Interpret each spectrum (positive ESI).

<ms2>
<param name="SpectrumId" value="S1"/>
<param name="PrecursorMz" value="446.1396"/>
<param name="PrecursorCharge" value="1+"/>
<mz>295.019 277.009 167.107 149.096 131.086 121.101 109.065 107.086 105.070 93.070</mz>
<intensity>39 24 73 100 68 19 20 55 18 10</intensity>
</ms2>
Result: Low-mass fragments fit 167.107 C10H15O2+, 149.096 C10H13O+, 131.086 C10H11+, 121.101 C9H13+, 109.065 C7H9O+, 107.086 C8H11+, 105.070 C8H9+, 93.070 C7H9+. No confident formula. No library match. Retention time: 9.7 min.

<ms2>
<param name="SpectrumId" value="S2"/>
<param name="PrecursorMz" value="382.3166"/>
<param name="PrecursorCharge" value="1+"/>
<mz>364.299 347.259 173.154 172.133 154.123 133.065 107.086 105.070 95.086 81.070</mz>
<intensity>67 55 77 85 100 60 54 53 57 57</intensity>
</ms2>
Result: Low-mass fragments fit 173.154 C10H21O2+, 172.133 C9H18NO2+, 154.123 C9H16NO+, 107.086 C8H11+, 105.070 C8H9+, 95.086 C7H11+, 81.070 C6H9+. No confident formula. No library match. Retention time: 9.8 min.

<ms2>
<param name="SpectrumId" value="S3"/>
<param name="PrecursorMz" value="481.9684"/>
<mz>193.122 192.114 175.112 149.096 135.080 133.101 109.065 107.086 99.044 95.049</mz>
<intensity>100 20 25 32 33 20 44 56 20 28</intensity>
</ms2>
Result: Low-mass fragments fit 149.096 C10H13O+, 135.080 C9H11O+, 133.101 C10H13+, 109.065 C7H9O+, 107.086 C8H11+, 99.044 C5H7O2+, 95.049 C6H7O+. No confident formula. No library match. Retention time: 9.8 min.

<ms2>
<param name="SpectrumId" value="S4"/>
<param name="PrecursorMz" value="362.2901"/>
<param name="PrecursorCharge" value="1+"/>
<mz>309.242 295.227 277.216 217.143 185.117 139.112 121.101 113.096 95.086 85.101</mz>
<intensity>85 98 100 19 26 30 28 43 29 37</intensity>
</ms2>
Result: Tentatively the lipid FA 18:1;O3 methyl ester (C19H36O5, [M+NH4]+). Estimated probability 0.56. Retention time: 9.7 min.
Assigned peaks: 85.101 C6H13+ | 95.086 C7H11+ | 113.096 C7H13O+ | 121.101 C9H13+ | 139.112 C9H15O+ | 185.117 C10H17O3+ | 217.143 C11H21O4+ | 277.216 C18H29O2+ (loss of CH11NO3) | 295.227 C18H31O3+ (loss of CH9NO2) | 309.242 C19H33O3+ (loss of 2 H2O + NH3)

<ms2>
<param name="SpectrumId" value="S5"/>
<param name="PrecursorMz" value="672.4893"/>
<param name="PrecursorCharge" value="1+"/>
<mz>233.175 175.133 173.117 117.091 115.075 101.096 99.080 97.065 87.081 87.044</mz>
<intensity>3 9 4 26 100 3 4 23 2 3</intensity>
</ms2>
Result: C33H70NO12+; most likely C33H66O12 as [M+NH4]+. No structure assigned. Estimated probability 0.85. Retention time: 9.9 min.
Chance of each structure for C33H66O12 [M+NH4]+: CC(O)COC(C)COC(C)COC(C)COC(C)COC(C)COC(C)COC(C)COC(C)COC(C)COCC1CO1 (in silico) (0.13) | none of these (0.87)
Assigned peaks: 97.065 C6H9O+ | 115.075 C6H11O2+ | 117.091 C6H13O2+ | 175.133 C9H19O3+

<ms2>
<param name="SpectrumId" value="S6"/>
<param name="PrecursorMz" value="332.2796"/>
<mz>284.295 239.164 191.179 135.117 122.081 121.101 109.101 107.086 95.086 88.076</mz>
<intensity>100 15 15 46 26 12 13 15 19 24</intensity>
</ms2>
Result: Ion formula probably C18H38NO4+. Estimated probability 0.89. Retention time: 9.8 min.
Assigned peaks: 95.086 C7H11+ | 107.086 C8H11+ | 109.101 C8H13+ | 121.101 C9H13+ | 135.117 C10H15+

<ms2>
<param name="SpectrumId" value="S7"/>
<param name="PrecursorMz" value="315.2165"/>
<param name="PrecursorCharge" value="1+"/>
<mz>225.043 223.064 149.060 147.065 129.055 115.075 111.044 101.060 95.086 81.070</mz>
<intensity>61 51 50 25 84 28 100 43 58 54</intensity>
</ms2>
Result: C17H31O5+; most likely C17H30O5 as [M+H]+. No structure assigned. Estimated probability 0.87. Retention time: 10.0 min.
Assigned peaks: 81.070 C6H9+ | 95.086 C7H11+ | 101.060 C5H9O2+ | 111.044 C6H7O2+ | 115.075 C6H11O2+ | 129.055 C6H9O3+ | 147.065 C6H11O4+ | 149.060 C9H9O2+

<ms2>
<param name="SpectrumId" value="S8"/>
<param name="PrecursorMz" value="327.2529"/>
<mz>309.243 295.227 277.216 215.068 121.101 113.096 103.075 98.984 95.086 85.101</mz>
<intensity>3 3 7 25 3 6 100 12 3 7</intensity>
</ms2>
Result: C19H35O4+; most likely C19H34O4 as [M+H]+. No structure assigned. Estimated probability 0.81. Retention time: 9.7 min.
Assigned peaks: 85.101 C6H13+ | 103.075 C5H11O2+ | 113.096 C7H13O+ | 277.216 C18H29O2+ (loss of CH6O2)

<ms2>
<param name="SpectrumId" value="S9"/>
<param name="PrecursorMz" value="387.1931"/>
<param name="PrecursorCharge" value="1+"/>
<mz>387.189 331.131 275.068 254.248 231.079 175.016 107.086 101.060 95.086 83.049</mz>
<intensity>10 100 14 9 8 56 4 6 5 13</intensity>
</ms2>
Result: C21H27N2O5+; most likely C21H26N2O5 as [M+H]+. No structure assigned. Retention time: 9.7 min.

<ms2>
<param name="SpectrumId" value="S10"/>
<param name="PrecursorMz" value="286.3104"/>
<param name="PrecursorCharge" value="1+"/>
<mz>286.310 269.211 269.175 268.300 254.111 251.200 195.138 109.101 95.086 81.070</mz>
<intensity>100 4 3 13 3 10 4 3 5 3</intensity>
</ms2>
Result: C18H40NO+; most likely C18H39NO as [M+H]+. No structure assigned. Retention time: 10.0 min.

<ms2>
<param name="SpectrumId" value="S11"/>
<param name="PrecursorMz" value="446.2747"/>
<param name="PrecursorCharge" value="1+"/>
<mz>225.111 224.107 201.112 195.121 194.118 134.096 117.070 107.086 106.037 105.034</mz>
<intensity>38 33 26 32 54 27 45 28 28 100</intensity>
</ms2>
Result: Ion formula probably C22H40NO8+. This scan alone may not settle the call. Estimated probability 0.89. Retention time: 9.7 min.
Assigned peaks: 105.034 C7H5O+ | 107.086 C8H11+ | 117.070 C9H9+ | 194.118 C11H16NO2+ | 201.112 C10H17O4+ | 224.107 C15H14NO+

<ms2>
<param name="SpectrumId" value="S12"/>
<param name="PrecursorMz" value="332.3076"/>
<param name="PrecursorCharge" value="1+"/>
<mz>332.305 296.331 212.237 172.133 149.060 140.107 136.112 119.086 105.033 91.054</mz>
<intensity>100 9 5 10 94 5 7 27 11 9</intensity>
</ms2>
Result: Low-mass fragments fit 136.112 C9H14N+, 119.086 C9H11+, 91.054 C7H7+. No confident formula. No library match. Retention time: 10.0 min.

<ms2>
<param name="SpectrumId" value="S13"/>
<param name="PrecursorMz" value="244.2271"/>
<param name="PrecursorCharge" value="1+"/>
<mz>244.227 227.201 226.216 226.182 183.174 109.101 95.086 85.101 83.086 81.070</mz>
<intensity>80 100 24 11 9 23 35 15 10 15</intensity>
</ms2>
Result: Likely N-lauroylethanolamine, CCCCCCCCCCCC(=O)NCCO or a close isomer (C14H29NO2, [M+H]+). Likely class: Organonitrogen compounds. Estimated probability 0.71. Retention time: 9.9 min.
Assigned peaks: 81.070 C6H9+ | 83.086 C6H11+ | 85.101 C6H13+ | 95.086 C7H11+ | 109.101 C8H13+ | 183.174 C12H23O+ (loss of C2H7NO) | 226.216 C14H28NO+ (loss of H2O) | 227.201 C14H27O2+ (loss of NH3) | 244.227 precursor

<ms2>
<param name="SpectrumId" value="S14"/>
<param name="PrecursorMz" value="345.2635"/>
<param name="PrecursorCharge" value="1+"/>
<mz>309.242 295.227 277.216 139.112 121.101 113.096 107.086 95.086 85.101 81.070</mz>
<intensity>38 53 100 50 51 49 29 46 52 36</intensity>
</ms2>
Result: Tentatively the lipid FA 18:1;O3 methyl ester (C19H36O5, [M+H]+). Estimated probability 0.54. Retention time: 9.7 min.
Assigned peaks: 81.070 C6H9+ | 85.101 C6H13+ | 95.086 C7H11+ | 107.086 C8H11+ | 113.096 C7H13O+ | 121.101 C9H13+ | 139.112 C9H15O+ | 277.216 C18H29O2+ (loss of CH8O3) | 295.227 C18H31O3+ (loss of CH6O2) | 309.242 C19H33O3+ (loss of 2 H2O)

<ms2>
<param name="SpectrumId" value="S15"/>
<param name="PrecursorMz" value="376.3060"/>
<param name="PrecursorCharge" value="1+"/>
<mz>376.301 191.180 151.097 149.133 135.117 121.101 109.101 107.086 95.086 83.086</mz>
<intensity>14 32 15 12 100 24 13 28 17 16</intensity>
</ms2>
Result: C20H42NO5+; most likely C20H38O5 as [M+NH4]+. No structure assigned. Estimated probability 0.88. Retention time: 9.8 min.
Assigned peaks: 83.086 C6H11+ | 95.086 C7H11+ | 107.086 C8H11+ | 109.101 C8H13+ | 121.101 C9H13+ | 135.117 C10H15+ | 149.133 C11H17+ | 151.097 C6H15O4+ | 191.180 C14H23+ | 376.301 precursor

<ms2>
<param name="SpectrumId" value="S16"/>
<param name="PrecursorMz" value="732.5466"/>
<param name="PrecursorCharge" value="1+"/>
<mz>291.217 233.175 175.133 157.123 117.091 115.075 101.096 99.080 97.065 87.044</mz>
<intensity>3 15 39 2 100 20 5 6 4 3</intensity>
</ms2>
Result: Likely PPG (12), CC(O)COC(C)COC(C)COC(C)COC(C)COC(C)COC(C)COC(C)COC(C)COC(C)COC(C)COC(C)CO (C36H74O13, [M+NH4]+). Likely class: Organooxygen compounds. Estimated probability 0.89. Retention time: 9.9 min.
Chance of each structure for C36H74O13 [M+NH4]+: PPG (12), CC(O)COC(C)COC(C)COC(C)COC(C)COC(C)COC(C)COC(C)COC(C)COC(C)COC(C)COC(C)CO (0.89) | none of these (0.11)
Assigned peaks: 97.065 C6H9O+ | 99.080 C6H11O+ | 101.096 C6H13O+ | 115.075 C6H11O2+ | 117.091 C6H13O2+ | 175.133 C9H19O3+ | 233.175 C12H25O4+

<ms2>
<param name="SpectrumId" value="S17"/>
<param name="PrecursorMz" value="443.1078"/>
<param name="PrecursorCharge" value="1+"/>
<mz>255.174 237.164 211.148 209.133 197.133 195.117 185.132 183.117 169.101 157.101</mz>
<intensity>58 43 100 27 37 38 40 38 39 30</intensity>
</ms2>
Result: Low-mass fragments fit 169.101 C13H13+, 157.101 C12H13+. Formula candidates: C24H24ClO4S+ (score 0.08, explains 96%). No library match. Retention time: 9.9 min.

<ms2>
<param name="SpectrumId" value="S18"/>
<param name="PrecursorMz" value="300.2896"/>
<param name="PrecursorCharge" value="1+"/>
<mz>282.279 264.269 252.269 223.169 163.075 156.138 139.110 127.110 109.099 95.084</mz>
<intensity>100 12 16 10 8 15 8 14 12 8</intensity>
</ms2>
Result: C18H38NO2+; most likely C18H37NO2 as [M+H]+. No structure assigned. Estimated probability 0.90. Retention time: 9.7 min.
Assigned peaks: 156.138 C9H18NO+ | 252.269 C17H34N+ (loss of CH4O2) | 264.269 C18H34N+ (loss of 2 H2O) | 282.279 C18H36NO+ (loss of H2O)

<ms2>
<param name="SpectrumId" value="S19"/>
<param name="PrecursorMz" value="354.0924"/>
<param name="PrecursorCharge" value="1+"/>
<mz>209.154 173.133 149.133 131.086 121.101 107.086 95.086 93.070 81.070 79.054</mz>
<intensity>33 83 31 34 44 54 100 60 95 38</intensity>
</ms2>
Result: Low-mass fragments fit 149.133 C11H17+, 131.086 C10H11+, 121.101 C9H13+, 107.086 C8H11+, 95.086 C7H11+, 93.070 C7H9+, 81.070 C6H9+, 79.054 C6H7+. Formula candidates: C17H21ClNO3S+ (score 0.44, explains 100%). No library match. Retention time: 9.7 min.

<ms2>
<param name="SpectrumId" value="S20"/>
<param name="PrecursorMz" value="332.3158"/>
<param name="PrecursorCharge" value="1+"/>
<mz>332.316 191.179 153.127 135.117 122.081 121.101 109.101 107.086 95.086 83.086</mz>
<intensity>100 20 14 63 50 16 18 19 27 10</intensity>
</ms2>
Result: Ion formula probably C19H42NO3+. This scan alone may not settle the call. Estimated probability 0.67. Retention time: 9.7 min.
Assigned peaks: 83.086 C6H11+ | 95.086 C7H11+ | 107.086 C8H11+ | 109.101 C8H13+ | 121.101 C9H13+ | 122.081 C4H12NO3+ | 135.117 C10H15+ | 153.127 C10H17O+ | 332.316 precursor

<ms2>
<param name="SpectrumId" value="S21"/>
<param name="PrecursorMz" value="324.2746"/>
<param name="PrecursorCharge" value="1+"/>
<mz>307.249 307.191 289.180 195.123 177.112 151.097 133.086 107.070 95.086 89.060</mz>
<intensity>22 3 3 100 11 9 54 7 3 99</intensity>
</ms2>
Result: Losses from the precursor: NH3 to 307.249. Low-mass fragments fit 151.097 C6H15O4+, 107.070 C4H11O3+, 89.060 C4H9O2+. Commonly read as 89.060 (polyethylene glycol unit), though other structures fit. No confident formula. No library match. Retention time: 9.7 min.

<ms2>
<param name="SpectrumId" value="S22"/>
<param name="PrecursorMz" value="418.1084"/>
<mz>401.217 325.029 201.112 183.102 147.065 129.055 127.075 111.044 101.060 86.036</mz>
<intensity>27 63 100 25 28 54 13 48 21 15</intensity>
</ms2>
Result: Low-mass fragments fit 147.065 C6H11O4+, 129.055 C6H9O3+, 127.075 C7H11O2+, 111.044 C6H7O2+, 101.060 C5H9O2+. Formula candidates: C11H26NNaO12P+ (score 0.20, explains 88%); C15H20N3O11+ (score 0.08, explains 85%). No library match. Retention time: 9.7 min.

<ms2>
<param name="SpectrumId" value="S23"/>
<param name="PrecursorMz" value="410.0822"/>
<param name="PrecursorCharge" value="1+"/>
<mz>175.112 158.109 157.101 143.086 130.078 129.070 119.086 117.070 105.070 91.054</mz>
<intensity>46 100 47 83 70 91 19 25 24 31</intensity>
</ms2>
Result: Low-mass fragments fit 157.101 C12H13+, 143.086 C11H11+, 129.070 C10H9+, 119.086 C9H11+, 117.070 C9H9+, 105.070 C8H9+, 91.054 C7H7+. Commonly read as 91.054 (benzyl or tropylium), though other structures fit. Formula candidates: C22H18Cl2N3O+ (score 0.41, explains 100%); C12H22NNaO11P+ (score 0.15, explains 100%); C19H21ClNO5S+ (score 0.12, explains 100%). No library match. Retention time: 9.8 min.

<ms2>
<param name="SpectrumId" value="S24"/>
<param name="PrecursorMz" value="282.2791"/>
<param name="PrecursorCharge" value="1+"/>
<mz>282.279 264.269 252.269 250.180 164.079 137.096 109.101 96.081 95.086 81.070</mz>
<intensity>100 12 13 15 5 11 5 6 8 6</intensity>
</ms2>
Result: Ion formula C18H36NO+; adduct and structure open. Estimated probability 1.00. Retention time: 9.7 min.
Assigned peaks: 81.070 C6H9+ | 95.086 C7H11+ | 96.081 C6H10N+ | 109.101 C8H13+ | 137.096 C9H13O+ | 252.269 C17H34N+ (loss of CH2O) | 264.269 C18H34N+ (loss of H2O) | 282.279 precursor

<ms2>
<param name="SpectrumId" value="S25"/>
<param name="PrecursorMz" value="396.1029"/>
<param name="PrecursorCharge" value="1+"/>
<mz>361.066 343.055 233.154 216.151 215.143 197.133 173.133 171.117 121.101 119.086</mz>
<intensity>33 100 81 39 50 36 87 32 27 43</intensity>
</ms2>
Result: Losses from the precursor: H2O + NH3 to 361.066. Low-mass fragments fit 173.133 C13H17+, 171.117 C13H15+, 121.101 C9H13+, 119.086 C9H11+. No confident formula. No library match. Retention time: 9.8 min.

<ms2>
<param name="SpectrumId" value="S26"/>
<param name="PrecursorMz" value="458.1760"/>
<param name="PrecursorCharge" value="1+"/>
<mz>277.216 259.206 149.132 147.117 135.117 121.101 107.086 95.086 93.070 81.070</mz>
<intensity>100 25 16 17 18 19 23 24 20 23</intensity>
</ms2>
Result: Low-mass fragments fit 149.132 C11H17+, 147.117 C11H15+, 135.117 C10H15+, 121.101 C9H13+, 107.086 C8H11+, 95.086 C7H11+, 93.070 C7H9+, 81.070 C6H9+. Formula candidates: C21H33NO6PS+ (score 0.10, explains 100%); C15H34NNaO11P+ (score 0.08, explains 100%). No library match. Retention time: 10.0 min.

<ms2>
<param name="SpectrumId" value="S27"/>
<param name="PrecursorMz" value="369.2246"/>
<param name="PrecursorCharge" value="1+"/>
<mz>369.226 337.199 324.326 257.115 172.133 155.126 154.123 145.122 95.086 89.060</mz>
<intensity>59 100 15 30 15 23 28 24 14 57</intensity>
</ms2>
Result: Ion formula probably C18H34NaO6+. This scan alone may not settle the call. Estimated probability 0.72. Retention time: 10.0 min.
Assigned peaks: 89.060 C4H9O2+ | 95.086 C7H11+ | 145.122 C8H17O2+ | 337.199 C17H30NaO5+ (loss of CH4O) | 369.226 precursor

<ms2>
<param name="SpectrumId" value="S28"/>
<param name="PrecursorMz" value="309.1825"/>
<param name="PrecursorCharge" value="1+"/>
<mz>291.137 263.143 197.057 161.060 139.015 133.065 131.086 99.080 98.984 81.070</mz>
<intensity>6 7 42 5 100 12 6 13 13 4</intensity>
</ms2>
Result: Ion formula probably C14H30O5P+. Estimated probability 0.59. Retention time: 10.0 min.
Assigned peaks: 81.070 C6H9+ | 98.984 H4O4P+ | 99.080 C6H11O+ | 131.086 C10H11+ | 133.065 C9H9O+ | 139.015 C3H8O4P+ | 197.057 C6H14O5P+

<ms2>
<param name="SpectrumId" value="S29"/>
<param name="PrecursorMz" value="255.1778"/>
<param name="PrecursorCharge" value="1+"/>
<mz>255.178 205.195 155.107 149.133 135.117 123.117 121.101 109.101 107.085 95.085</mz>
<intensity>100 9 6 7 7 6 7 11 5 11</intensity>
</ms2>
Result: Ion formula probably C15H27OS+. Estimated probability 0.76. Retention time: 9.9 min.
Assigned peaks: 95.085 C7H11+ | 107.085 C8H11+ | 109.101 C8H13+ | 121.101 C9H13+ | 123.117 C9H15+ | 135.117 C10H15+ | 149.133 C11H17+ | 205.195 C15H25+ (loss of H2OS) | 255.178 precursor

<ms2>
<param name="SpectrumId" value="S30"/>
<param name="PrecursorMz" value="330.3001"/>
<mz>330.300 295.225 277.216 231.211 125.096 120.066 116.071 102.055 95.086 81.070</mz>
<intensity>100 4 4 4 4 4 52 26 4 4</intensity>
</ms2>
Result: [M+H]+ of C19H39NO3; a weak lead is CCCCCCCCCCCCCCCNC(C(=O)O)C(C)O or something close to it. Estimated probability 0.52. Retention time: 9.8 min.
Chance of each structure for C19H39NO3 [M+H]+: CCCCCCCCCCCCCCCNC(C(=O)O)C(C)O (0.52) | none of these (0.48)
Assigned peaks: 81.070 C6H9+ | 95.086 C7H11+ | 102.055 C4H8NO2+ | 116.071 C5H10NO2+ | 120.066 C4H10NO3+ | 125.096 C8H13O+ | 231.211 C17H27+ (loss of C2H13NO3) | 330.300 precursor

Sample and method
Source given for the study: environmental samples
Instrument: Q Exactive
Study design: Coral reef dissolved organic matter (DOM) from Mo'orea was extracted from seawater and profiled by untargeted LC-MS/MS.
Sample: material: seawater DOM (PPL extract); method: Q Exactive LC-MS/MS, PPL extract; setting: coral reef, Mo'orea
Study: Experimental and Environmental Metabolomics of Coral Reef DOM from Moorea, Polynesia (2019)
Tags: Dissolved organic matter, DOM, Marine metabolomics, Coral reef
